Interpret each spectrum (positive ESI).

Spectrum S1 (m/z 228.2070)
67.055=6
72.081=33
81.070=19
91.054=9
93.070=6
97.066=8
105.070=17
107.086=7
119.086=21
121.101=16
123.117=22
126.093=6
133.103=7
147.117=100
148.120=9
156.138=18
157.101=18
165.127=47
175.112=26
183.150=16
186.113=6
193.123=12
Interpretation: Best ion formula, uncertain: C12H26N3O+. The call may need more than this one scan. Observed at 2.9 min.

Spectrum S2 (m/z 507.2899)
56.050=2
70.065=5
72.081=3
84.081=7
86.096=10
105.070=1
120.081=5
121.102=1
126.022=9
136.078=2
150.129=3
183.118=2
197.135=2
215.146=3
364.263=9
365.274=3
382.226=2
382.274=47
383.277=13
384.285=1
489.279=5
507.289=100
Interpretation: Mass differences fit H2O to 489.279. Fragments with one fitting formula: 120.081 C8H10N+, 86.096 C5H12N+, 84.081 C5H10N+, 72.081 C4H10N+, 70.065 C4H8N+. Observed at 2.9 min.

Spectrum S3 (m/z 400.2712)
69.070=16 (C5H9+)
126.022=30
145.101=14 (C11H13+)
147.117=18 (C11H15+)
159.117=23 (C12H15+)
161.135=17
163.112=10 (C11H15O+)
165.091=10 (C10H13O2+)
173.135=11
187.115=25
217.122=12 (C14H17O2+)
231.138=21
259.132=51
265.195=14 (C20H25+)
283.210=12
311.199=45 (C21H27O2+ (H11NO4 lost))
312.203=14
329.211=100 (C21H29O3+ (H9NO3 lost))
330.214=27
347.222=40 (C21H31O4+ (2 H2O + NH3 lost))
348.226=11
384.148=25
Interpretation: Likely formula C21H34O6 ([M+NH4]+, ion C21H38NO6+). This scan alone may not settle the call. Confidence 0.77. Observed at 2.9 min.

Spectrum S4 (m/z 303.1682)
95.085=1
96.081=2
120.081=2
124.076=26 (C7H10NO+)
125.079=2
126.022=3
136.076=1
138.092=4 (C8H12NO+)
180.102=100 (C10H14NO2+)
181.105=13
229.135=1
245.128=3
257.128=7 (C15H17N2O2+ (C2H6O lost))
258.109=2
287.138=5 (C16H19N2O3+ (CH4 lost))
303.168=3 (precursor)
Interpretation: Best ion formula, uncertain: C17H23N2O3+. Confidence 0.53. Observed at 2.9 min.

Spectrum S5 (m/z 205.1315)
56.966=6
69.070=7 (C5H9+)
81.071=12 (C6H9+)
95.086=6 (C7H11+)
105.071=14 (C8H9+)
107.086=7 (C8H11+ (C2H7N2NaO lost))
117.071=4
119.087=5 (C9H11+ (CH7N2NaO lost))
131.087=7 (C10H11+ (H7N2NaO lost))
133.103=12
137.061=7
145.103=9
147.046=5
147.119=6
149.134=5
159.118=6
175.077=5
178.121=68 (C9H17NNaO+ (HCN lost))
179.126=5
187.114=4
188.073=5
205.132=100 (precursor)
Interpretation: Best ion formula, uncertain: C10H18N2NaO+. This scan alone may not settle the call. Confidence 0.83. Observed at 2.9 min.

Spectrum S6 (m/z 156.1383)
55.055=3
56.050=1
57.070=19 (C4H9+ (C5H9NO lost))
69.070=3
72.081=100 (C4H10N+ (C5H8O lost))
73.084=6
78.998=2
86.096=4 (C5H12N+ (C4H6O lost))
97.008=13
97.065=1
106.992=13
110.072=4
112.077=2
112.112=9 (C7H14N+ (C2H4O lost))
114.055=1
115.965=4
125.003=39
126.957=2
133.976=2
Interpretation: Likely formula C9H17NO ([M+H]+, ion C9H18NO+). Confidence 0.80. Observed at 3.0 min.

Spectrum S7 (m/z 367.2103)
81.070=38 (C6H9+)
95.086=32 (C7H11+)
107.086=30 (C8H11+)
133.102=30 (C10H13+)
183.117=32 (C14H15+)
189.128=34 (C13H17O+)
225.164=29 (C17H21+)
243.105=34
243.174=34 (C17H23O+)
255.174=33 (C18H23O+)
267.174=65 (C19H23O+)
285.184=99 (C19H25O2+ (CH6O4 lost))
287.204=30
289.180=43 (C18H25O3+ (C2H6O3 lost))
303.195=58 (C19H27O3+ (CH2O2 + H2O lost))
313.183=39
315.195=37
322.212=61 (C19H30O4+•)
331.191=100 (C20H27O4+ (2 H2O lost))
333.205=33
349.201=67 (C20H29O5+ (H2O lost))
367.211=63 (precursor)
Interpretation: Likely formula C20H30O6 ([M+H]+, ion C20H31O6+). Confidence 0.83. Observed at 3.0 min.

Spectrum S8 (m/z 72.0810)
53.039=2
55.019=1
55.055=49 (C4H7+ (NH3 lost))
56.050=3 (C3H6N+ (CH4 lost))
56.058=3
57.058=14
59.522=6
60.958=1
68.527=1
72.081=100 (precursor)
Interpretation: Ion formula C4H10N+; adduct and structure open. Confidence 1.00. Observed at 3.0 min.

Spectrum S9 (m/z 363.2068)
70.065=6 (C4H8N+)
81.070=7 (C6H9+)
95.085=6 (C7H11+)
107.087=5 (C8H11+)
109.101=6 (C8H13+)
110.060=6 (C6H8NO+)
119.086=6 (C9H11+)
124.076=17 (C7H10NO+)
126.022=7
159.119=5
166.086=7 (C9H12NO2+)
180.102=100 (C10H14NO2+)
181.105=12
283.174=7
301.184=5
303.169=23
304.173=5
311.205=5
329.179=5
329.216=7
336.192=9
345.175=5
Interpretation: Best ion formula, uncertain: C23H27N2O2+. Confidence 0.54. Observed at 3.0 min.
Ranked candidates for C23H26N2O2 [M+H]+: COc1cccc(C2CNC3(CCCC3)c3[nH]c4ccccc4c32)c1OC (0.10); O=C1CC(C(=O)Nc2ccccc2Cc2ccccc2)C2CCCCC2N1 (0.08); COc1cc(CCNCc2ccccc2-c2ccccc2)c(OC)cc1N (in silico) (0.08); something else (0.74)

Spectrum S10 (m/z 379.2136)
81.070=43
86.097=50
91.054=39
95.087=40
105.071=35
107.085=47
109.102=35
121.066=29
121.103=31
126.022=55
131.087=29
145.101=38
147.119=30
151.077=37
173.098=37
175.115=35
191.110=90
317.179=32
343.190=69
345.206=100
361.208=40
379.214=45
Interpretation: Fragments with one fitting formula: 145.101 C11H13+, 109.102 C8H13+, 107.085 C8H11+, 105.071 C8H9+, 95.087 C7H11+, 91.054 C7H7+, 86.097 C5H12N+, 81.070 C6H9+. Observed at 3.0 min.

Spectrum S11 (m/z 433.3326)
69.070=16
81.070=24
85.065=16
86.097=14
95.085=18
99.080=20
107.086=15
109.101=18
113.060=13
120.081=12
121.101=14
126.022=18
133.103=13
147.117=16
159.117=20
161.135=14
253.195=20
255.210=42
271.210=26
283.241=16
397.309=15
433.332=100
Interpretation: Fragments with one fitting formula: 159.117 C12H15+, 147.117 C11H15+, 121.101 C9H13+, 120.081 C8H10N+, 109.101 C8H13+, 107.086 C8H11+, 95.085 C7H11+, 86.097 C5H12N+, 81.070 C6H9+, 69.070 C5H9+. Observed at 3.0 min.

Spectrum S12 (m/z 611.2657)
126.022=67 (C2H8NO3S+)
199.148=8 (C15H19+)
208.064=40 (C7H14NO4S+)
209.132=11
227.143=21 (C16H19O+)
229.158=6 (C16H21O+)
235.148=14
253.158=18
317.226=25
318.229=7
335.236=100
336.239=29
353.247=18
460.252=56
461.255=19
478.262=96
479.266=32
480.266=9
496.273=15 (C23H46NO6S2+)
514.284=34 (C26H44NO7S+ (H3NO3S lost))
515.287=12
531.311=8 (C26H47N2O7S+ (SO3 lost))
Interpretation: Likely formula C26H43NO10S2 ([M+NH4]+, ion C26H47N2O10S2+). Likely class: Steroids and steroid derivatives. Confidence 0.84. Observed at 3.0 min.

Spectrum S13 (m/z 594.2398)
126.022=99 (C2H8NO3S+)
157.101=8 (C12H13+)
183.117=7 (C14H15+)
197.132=8 (C15H17+)
199.148=11 (C15H19+)
208.064=49 (C7H14NO4S+)
209.132=14 (C16H17+)
211.148=7 (C16H19+)
225.163=8 (C17H21+)
227.143=22 (C16H19O+)
229.159=7 (C16H21O+)
235.148=17 (C18H19+)
253.158=17 (C18H21O+)
317.226=26 (C24H29+)
318.229=7
335.236=100 (C24H31O+)
336.239=29
353.247=19 (C24H33O2+)
460.251=50 (C22H38NO9+)
461.255=16
478.262=74
479.265=25
Interpretation: Likely formula C26H43NO10S2 ([M+H]+, ion C26H44NO10S2+). Confidence 0.85. Observed at 3.0 min.
Ranked candidates for C26H43NO10S2 [M+H]+: CC(CCC(=O)NCCS(=O)(=O)O)C1CCC2C3C(=O)CC4CC(OS(=O)(=O)O)CCC4(C)C3CC(O)C12C (in silico) (0.04); CC(CCC(=O)NCCS(=O)(=O)O)C1CCC2C3C(OS(=O)(=O)O)CC4CC(=O)CCC4(C)C3CC(O)C12C (in silico) (0.03); CC(CCC(=O)NCCS(=O)(=O)O)C1CCC2C3C(O)CC4CC(=O)CCC4(C)C3CC(OS(=O)(=O)O)C12C (in silico) (0.03); something else (0.90)

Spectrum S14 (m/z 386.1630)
81.070=2
107.049=1
109.065=2
109.101=1
126.022=9 (C2H8NO3S+)
137.096=2
147.080=3
165.091=100 (C10H13O2+)
166.094=12
180.102=3
217.122=1
229.159=2
234.079=14 (C9H16NO4S+)
235.082=2
243.137=3
261.148=9 (C16H21O3+)
262.151=2
275.163=4 (C17H23O3+)
315.195=2
316.191=2
333.206=2
386.163=3 (precursor)
Interpretation: [M+H]+ of C18H27NO6S; best candidate, uncertain: alpha-CEHC taurine, Cc1c(C)c2c(c(C)c1O)CCC(C)(CCC(=O)NCCS(=O)(=O)O)O2. Confidence 0.68. Observed at 3.0 min.
Ranked candidates for C18H27NO6S [M+H]+: alpha-CEHC taurine, Cc1c(C)c2c(c(C)c1O)CCC(C)(CCC(=O)NCCS(=O)(=O)O)O2 (0.68); something else (0.32)

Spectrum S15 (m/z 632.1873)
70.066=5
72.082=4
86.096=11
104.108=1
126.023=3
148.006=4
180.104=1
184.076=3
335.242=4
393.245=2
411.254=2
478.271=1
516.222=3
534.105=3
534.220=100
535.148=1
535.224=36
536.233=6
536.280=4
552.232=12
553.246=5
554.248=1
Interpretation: Mass differences fit SO3 to 552.232. Fragments with one fitting formula: 86.096 C5H12N+. Observed at 3.0 min.

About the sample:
Species: Mus musculus
MS platform: Q-Exactive
Preparation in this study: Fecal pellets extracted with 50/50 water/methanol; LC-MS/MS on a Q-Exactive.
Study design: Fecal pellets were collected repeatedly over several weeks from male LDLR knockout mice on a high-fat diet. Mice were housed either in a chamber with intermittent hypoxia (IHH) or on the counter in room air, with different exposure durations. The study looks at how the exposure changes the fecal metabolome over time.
Sample metadata: time: collection 5; treatment: room air control; extract: 50/50 water/methanol; latitude and longitude as deposited: 32.84 N, 117.26 W; genotype: LDLR knockout; dose: 6 weeks; material: feces; setting: On counter; medium: high-fat diet; cage: 8
Study: Mouse Fecal Metabolites
Tags: Mouse, Fecal, Feces
